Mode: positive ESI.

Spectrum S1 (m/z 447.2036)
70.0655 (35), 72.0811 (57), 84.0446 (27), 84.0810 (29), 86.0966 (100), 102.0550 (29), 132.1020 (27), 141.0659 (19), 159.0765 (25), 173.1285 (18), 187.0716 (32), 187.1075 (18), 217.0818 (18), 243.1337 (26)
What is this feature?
Small ions: 86.0966 C5H12N+, 72.0811 C4H10N+, 70.0655 C4H8N+. Possible markers: 86.0966 (leucine or isoleucine immonium), 70.0655 (proline immonium). RT = 91 s

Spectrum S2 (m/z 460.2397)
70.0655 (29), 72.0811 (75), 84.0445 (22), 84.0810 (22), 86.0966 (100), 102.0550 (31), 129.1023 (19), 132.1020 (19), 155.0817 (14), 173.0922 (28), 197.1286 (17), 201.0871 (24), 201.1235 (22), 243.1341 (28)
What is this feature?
Fragment formulas: 102.0550 C4H8NO2+, 86.0966 C5H12N+, 72.0811 C4H10N+. Ion C19H34N5O8+, likely [M+H]+ of C19H33N5O8; structure open. RT = 92 s

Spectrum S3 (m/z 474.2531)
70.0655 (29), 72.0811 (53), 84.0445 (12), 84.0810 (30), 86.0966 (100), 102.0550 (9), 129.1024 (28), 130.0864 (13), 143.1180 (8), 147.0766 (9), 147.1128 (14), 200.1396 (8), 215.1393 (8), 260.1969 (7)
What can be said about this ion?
Peaks explained: 86.0966 C5H12N+, 84.0810 C5H10N+, 72.0811 C4H10N+. Ion C20H36N5O8+, likely [M+H]+ of C20H35N5O8; structure open. RT = 92 s

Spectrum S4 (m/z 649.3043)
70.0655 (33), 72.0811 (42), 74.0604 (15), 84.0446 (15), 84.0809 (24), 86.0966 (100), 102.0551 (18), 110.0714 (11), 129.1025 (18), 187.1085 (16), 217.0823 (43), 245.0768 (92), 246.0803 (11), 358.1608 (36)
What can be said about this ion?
Ion C26H45N6O13+, likely [M+H]+ of C26H44N6O13; structure open. A better scan would help confirm this. RT = 93 s

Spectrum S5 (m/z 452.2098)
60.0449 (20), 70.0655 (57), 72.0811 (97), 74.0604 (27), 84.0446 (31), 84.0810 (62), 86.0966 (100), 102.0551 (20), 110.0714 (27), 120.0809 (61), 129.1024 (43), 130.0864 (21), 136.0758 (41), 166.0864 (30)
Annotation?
Ion formula probably C23H34NO6S+. This spectrum alone may not be enough to confirm it. RT = 95 s

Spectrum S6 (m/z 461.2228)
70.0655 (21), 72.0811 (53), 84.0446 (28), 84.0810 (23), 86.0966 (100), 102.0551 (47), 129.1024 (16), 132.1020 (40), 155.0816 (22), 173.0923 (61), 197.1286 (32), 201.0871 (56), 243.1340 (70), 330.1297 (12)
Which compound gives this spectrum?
Ion C19H33N4O9+, likely [M+H]+ of C19H32N4O9; structure open. Class: Polypeptides. A better scan would help confirm this. RT = 95 s

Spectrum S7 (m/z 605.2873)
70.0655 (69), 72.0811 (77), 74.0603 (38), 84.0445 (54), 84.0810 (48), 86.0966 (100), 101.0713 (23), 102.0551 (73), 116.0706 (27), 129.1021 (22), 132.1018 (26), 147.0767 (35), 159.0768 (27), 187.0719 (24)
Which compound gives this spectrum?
Small ions: 102.0551 C4H8NO2+, 86.0966 C5H12N+, 72.0811 C4H10N+. Possible markers: 86.0966 (leucine or isoleucine immonium). RT = 96 s

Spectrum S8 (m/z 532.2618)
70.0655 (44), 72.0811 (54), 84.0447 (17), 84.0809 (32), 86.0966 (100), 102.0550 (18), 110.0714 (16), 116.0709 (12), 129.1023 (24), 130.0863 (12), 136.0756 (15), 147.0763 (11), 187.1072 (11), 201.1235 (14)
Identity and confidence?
Ion formula probably C22H38N5O10+. A better scan would help confirm this. RT = 97 s

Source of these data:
Sample origin: Mus musculus
Instrument: Q Exactive
Run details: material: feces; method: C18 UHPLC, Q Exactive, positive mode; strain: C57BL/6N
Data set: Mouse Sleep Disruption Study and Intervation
